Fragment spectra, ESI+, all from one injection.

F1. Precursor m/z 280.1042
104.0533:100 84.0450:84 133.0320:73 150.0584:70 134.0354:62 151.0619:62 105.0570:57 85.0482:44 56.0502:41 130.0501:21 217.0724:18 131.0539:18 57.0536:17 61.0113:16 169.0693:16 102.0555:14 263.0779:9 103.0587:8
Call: [M+H]+ of C10H18N2O5S, probably gamma-Glutamylmethionine, CSCCC(NC(=O)CCC(N)C(=O)O)C(=O)O. The selected precursor is its M+1 isotope peak. (p = 0.74). tR 1.5 min.

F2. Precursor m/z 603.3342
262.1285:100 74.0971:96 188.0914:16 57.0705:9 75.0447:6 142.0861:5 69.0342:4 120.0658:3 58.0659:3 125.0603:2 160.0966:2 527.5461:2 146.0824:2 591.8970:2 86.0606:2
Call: Fragments with one fitting formula: 75.0447 C3H7O2+, 74.0971 C4H12N+, 57.0705 C4H9+. tR 1.3 min.

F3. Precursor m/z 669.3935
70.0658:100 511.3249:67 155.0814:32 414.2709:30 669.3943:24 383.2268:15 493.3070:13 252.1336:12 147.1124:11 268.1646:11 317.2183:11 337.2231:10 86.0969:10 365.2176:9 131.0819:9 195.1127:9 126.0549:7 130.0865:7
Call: Fragments with one fitting formula: 131.0819 C5H11N2O2+, 130.0865 C6H12NO2+, 126.0549 C6H8NO2+, 86.0969 C5H12N+, 70.0658 C4H8N+. Possible markers: 70.0658 (proline immonium). tR 1.3 min.

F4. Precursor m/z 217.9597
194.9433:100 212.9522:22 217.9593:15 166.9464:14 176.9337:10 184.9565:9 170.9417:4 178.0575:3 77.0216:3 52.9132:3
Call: Likely inorganic or metal-containing ion. (p = 0.80). tR 1.6 min.

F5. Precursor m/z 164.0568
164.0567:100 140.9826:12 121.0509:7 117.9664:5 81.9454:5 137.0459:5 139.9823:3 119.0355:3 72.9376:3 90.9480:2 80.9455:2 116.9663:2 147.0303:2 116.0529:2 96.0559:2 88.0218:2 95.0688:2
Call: The ion is C6H6N5O+. tR 1.3 min.

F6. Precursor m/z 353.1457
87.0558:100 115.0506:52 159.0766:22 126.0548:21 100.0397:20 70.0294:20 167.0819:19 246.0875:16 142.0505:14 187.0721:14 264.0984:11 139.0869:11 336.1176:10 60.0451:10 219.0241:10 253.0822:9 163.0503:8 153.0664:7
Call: C15H21N4O6+; most likely C15H20N4O6 as [M+H]+. No structure assigned. (p = 0.77). tR 1.3 min.
Annotated peaks: 60.0451: C2H6NO+; 70.0294: C3H4NO+; 87.0558: C3H7N2O+; 100.0397: C4H6NO2+; 115.0506: C4H7N2O2+; 126.0548: C6H8NO2+; 139.0869: C7H11N2O+; 142.0505: C6H8NO3+; 153.0664: C7H9N2O2+; 159.0766: C6H11N2O3+; 163.0503: C8H7N2O2+; 167.0819: C8H11N2O2+; 187.0721: C7H11N2O4+; 246.0875: C12H12N3O3+; 253.0822: C11H13N2O5+; 264.0984: C12H14N3O4+
Chance of each structure for C15H20N4O6 [M+H]+: NCC(=O)NCC(=O)NCC(=O)NC(Cc1ccc(O)cc1)C(=O)O, p=0.21; Gly-Asn-Tyr, NCC(=O)NC(CC(N)=O)C(=O)NC(Cc1ccc(O)cc1)C(=O)O, p=0.06; Asn-Gly-Tyr, NC(=O)CC(N)C(=O)NCC(=O)NC(Cc1ccc(O)cc1)C(=O)O, p=0.05; none of these, p=0.68

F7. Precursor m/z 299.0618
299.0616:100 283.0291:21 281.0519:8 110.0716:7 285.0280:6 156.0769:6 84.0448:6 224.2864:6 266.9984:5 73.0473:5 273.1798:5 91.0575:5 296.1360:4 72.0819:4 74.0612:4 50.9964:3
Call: Losses from the precursor: H2O to 281.0519. Fragments with one fitting formula: 156.0769 C6H10N3O2+, 110.0716 C5H8N3+, 84.0448 C4H6NO+. Possible markers: 110.0716 (histidine immonium), 84.0448 (glutamate or glutamine fragment). tR 1.3 min.

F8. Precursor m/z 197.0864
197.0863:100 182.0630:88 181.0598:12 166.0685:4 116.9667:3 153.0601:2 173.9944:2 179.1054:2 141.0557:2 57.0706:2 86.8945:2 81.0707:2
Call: Best ion formula, uncertain: C7H10N5O2+. The selected precursor is its M+1 isotope peak. tR 1.5 min.

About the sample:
Species: Trichormus variabilis ATCC 29413
Acquired on: Q Exactive HF
Method: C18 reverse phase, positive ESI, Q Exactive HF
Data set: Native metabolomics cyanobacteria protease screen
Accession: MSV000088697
